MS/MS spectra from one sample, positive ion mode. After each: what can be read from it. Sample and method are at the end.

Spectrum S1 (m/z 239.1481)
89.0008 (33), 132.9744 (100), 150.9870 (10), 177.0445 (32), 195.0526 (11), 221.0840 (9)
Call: Composition C10H23O6+; not identified further. A better scan would help confirm this. Some main peaks are unassigned, so the spectrum may be mixed. Retention time: 3.0 min.

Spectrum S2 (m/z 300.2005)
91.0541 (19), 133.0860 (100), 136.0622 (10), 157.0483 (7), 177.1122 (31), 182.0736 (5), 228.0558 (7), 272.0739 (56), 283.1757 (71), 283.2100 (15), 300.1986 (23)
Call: C12H26O7, seen as [M+NH4]+; assigned to Hexaethylene glycol, OCCOCCOCCOCCOCCOCCO. Class: Organooxygen compounds. A better scan would help confirm this. Retention time: 3.0 min.
Structure candidates for C12H26O7 [M+NH4]+, most likely first: Hexaethylene glycol, OCCOCCOCCOCCOCCOCCO, p=0.90 | something else, p=0.10
Peak assignments: m/z 91.0541 C7H7+ | m/z 133.0860 C6H13O3+ loss of C6H17NO4 | m/z 283.1757 C12H27O7+ loss of NH3 | m/z 300.1986 C12H30NO7+ (precursor)

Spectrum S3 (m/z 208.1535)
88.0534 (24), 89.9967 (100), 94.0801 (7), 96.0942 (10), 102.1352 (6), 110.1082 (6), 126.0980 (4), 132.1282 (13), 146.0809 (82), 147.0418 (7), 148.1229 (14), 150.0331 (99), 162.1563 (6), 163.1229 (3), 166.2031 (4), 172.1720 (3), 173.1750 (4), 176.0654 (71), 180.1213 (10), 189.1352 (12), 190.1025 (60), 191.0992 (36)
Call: Tentative composition C9H22NO4+. A better scan would help confirm this. Some main peaks are unassigned, so the spectrum may be mixed. Retention time: 3.0 min.

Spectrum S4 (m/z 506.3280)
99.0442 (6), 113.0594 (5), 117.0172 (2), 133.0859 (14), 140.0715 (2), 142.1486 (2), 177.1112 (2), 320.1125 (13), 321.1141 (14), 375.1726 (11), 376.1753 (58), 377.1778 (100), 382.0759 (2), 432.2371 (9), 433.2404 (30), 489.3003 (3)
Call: Small ions: 133.0859 C6H13O3+, 99.0442 C5H7O2+. Retention time: 3.0 min.

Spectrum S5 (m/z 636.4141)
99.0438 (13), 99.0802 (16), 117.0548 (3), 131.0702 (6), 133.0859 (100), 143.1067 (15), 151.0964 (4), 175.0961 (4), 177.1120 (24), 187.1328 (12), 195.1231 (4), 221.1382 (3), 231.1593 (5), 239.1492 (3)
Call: Tentative composition C28H62NO14+. Retention time: 3.1 min.
Structure candidates for C28H58O14 [M+NH4]+, most likely first: OCCOCCOCCOCCOCCOCCOCCCCOCCOCCOCCOCCOCCOCCO (in silico), p=0.08 | OCCOCCOCCOCCOCCOCCCCOCCOCCOCCOCCOCCOCCOCCO (in silico), p=0.03 | something else, p=0.89
Peak assignments: m/z 99.0438 C5H7O2+ | m/z 99.0802 C6H11O+ | m/z 131.0702 C6H11O3+ | m/z 133.0859 C6H13O3+ | m/z 143.1067 C8H15O2+ | m/z 177.1120 C8H17O4+ | m/z 187.1328 C10H19O3+ | m/z 231.1593 C12H23O4+

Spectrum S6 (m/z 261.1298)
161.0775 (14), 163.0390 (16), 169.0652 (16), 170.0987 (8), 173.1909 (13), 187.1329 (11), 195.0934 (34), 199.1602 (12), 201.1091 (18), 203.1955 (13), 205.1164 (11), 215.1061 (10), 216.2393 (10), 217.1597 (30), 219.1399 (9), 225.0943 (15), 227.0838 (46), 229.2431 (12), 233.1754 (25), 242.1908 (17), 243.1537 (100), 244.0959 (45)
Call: Composition C10H22NaO6+; not identified further. Another ion of the same compound would help confirm this. Some main peaks are unassigned, so the spectrum may be mixed. Retention time: 3.2 min.

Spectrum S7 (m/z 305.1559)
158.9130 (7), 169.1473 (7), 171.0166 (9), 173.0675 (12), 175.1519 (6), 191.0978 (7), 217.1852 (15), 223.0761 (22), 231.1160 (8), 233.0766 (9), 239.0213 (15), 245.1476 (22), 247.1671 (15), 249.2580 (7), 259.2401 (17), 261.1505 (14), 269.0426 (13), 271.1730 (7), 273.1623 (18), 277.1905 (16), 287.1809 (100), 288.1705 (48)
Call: Composition C12H26NaO7+; not identified further. Another ion of the same compound would help confirm this. Some main peaks are unassigned, so the spectrum may be mixed. Retention time: 3.2 min.

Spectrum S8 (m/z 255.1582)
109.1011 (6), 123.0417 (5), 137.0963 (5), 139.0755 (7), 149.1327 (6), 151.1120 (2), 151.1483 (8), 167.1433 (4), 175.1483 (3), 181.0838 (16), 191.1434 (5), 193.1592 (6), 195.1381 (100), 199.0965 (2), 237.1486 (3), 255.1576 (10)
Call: Likely formula C14H22O4 ([M+H]+, ion C14H23O4+). Retention time: 3.2 min.
Peak assignments: m/z 109.1011 C8H13+ loss of C6H10O4 | m/z 137.0963 C9H13O+ loss of C5H10O3 | m/z 139.0755 C8H11O2+ loss of C6H12O2 | m/z 149.1327 C11H17+ loss of C3H6O4 | m/z 151.1483 C11H19+ loss of C3H4O4 | m/z 167.1433 C11H19O+ loss of C3H4O3 | m/z 191.1434 C13H19O+ loss of CH2O2 + H2O | m/z 193.1592 C13H21O+ loss of CH2O3 | m/z 195.1381 C12H19O2+ loss of C2H4O2 | m/z 255.1576 C14H23O4+ (precursor)

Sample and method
Species: Homo sapiens
Mass spectrometer: LTQ Orbitrap Velos
Time: 18 hours
Method: lipidomics, positive mode
Material: Calu-3 2B4 cells
Treatment: MERS-CoV expressing RFP infection
Study: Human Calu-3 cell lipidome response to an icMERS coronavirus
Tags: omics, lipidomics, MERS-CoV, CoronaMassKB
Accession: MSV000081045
